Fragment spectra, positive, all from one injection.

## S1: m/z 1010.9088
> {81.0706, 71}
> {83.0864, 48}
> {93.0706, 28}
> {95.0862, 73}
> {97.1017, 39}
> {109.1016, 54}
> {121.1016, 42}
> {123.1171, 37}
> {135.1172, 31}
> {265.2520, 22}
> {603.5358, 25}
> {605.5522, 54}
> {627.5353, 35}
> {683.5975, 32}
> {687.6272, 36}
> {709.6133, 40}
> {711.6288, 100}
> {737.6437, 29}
Ion formula probably C65H120NO6+. It comes off at 1028 s. Collision energy 25.

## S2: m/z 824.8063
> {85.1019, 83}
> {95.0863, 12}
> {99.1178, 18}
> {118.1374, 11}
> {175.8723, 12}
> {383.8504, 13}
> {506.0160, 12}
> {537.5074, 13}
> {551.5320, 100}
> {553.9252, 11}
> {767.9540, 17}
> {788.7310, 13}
Composition C52H106NO5+; not identified further. This scan alone may not settle the call. It comes off at 1029 s. Collision energy 25.

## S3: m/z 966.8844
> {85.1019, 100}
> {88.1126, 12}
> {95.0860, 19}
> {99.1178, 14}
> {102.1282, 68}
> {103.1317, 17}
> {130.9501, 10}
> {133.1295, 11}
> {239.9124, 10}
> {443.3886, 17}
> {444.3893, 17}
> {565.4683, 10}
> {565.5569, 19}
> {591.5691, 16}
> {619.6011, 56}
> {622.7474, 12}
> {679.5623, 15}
Ion formula probably C63H116NO5+. It comes off at 1029 s. Collision energy 25.

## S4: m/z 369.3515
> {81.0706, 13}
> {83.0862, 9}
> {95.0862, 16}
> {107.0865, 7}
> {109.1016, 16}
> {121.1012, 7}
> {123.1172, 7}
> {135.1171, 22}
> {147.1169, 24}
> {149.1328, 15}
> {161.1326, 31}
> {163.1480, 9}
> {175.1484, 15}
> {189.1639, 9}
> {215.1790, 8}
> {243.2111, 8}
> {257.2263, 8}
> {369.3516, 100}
[M+H-H2O]+ of C27H46O; best candidate, uncertain: Cholesterol, CC(C)CCCC(C)C1CCC2C3CC=C4CC(O)CCC4(C)C3CCC12C. Likely class: Steroids and steroid derivatives. It comes off at 1030 s. Collision energy 25.
Candidates for C27H46O [M+H-H2O]+, with the chance of each: Cholesterol, CC(C)CCCC(C)C1CCC2C3CC=C4CC(O)CCC4(C)C3CCC12C: 55%; other: 45%

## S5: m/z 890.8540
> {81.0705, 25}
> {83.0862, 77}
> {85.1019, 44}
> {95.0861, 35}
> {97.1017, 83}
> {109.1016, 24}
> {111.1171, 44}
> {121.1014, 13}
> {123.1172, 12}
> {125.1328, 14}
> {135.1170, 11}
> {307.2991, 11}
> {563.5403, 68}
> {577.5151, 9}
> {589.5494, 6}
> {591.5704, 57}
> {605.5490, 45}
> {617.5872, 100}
Composition C57H112NO5+; not identified further. Likely class: Glycerolipids. It comes off at 1030 s. Collision energy 25.

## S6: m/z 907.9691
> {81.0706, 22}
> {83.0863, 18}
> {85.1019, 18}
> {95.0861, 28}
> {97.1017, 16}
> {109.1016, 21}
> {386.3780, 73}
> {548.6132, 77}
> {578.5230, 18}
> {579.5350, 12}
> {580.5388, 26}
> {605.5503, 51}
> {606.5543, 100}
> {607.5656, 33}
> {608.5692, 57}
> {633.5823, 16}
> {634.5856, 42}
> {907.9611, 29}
Fragments with one fitting formula: 109.1016 C8H13+, 95.0861 C7H11+, 81.0706 C6H9+. The spectrum may be mixed. It comes off at 1030 s. Collision energy 25.

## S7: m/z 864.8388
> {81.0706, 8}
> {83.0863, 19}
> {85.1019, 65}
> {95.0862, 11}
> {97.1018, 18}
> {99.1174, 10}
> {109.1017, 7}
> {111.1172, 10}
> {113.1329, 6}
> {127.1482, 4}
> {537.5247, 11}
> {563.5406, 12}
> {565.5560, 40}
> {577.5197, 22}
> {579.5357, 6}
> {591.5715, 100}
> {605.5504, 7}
Composition C55H110NO5+; not identified further. It comes off at 1032 s. Collision energy 25.

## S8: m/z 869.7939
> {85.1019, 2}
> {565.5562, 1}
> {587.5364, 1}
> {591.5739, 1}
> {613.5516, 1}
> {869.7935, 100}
Ion formula probably C55H106NaO5+. It comes off at 1032 s. Collision energy 25.

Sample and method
MS platform: Thermo Q Exactive Orbitrap
Run type: pooled QC
Method: positive ion mode
Sample: chromatography: Reversed phase; ACQUITY UPLC CSH C18 (150 x 2.1mm,1.7um); material: Renal cancer cells (RCC4); sample source: Renal cancer cells (RCC4) Factor Value[Ion
Project: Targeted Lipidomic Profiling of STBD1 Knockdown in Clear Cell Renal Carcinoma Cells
